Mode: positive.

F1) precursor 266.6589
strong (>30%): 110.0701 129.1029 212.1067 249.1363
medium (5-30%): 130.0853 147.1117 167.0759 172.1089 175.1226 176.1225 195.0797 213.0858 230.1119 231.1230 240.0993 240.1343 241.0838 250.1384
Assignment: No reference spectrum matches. Formula: undetermined. Eluted at 0.8 min.

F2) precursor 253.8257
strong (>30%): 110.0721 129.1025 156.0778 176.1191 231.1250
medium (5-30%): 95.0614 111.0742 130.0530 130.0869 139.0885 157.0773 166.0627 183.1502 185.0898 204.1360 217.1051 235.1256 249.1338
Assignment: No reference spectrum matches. Formula: undetermined. Eluted at 0.8 min.

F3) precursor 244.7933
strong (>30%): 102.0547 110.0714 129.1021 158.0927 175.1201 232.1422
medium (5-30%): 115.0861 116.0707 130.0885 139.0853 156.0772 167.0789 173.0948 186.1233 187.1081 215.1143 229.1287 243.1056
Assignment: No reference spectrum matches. Formula: undetermined. Eluted at 0.9 min.

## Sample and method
Organism: Staphylococcus aureus
Mass spectrometer: maXis
This injection: treatment: monoculture; setting: anaerobic; extract: methanol-water (4:1); method: C18 reversed phase, maXis Q-TOF, ESI positive; material: culture XAD16 extract; strain: JE2; medium: BHI with XAD16
Title: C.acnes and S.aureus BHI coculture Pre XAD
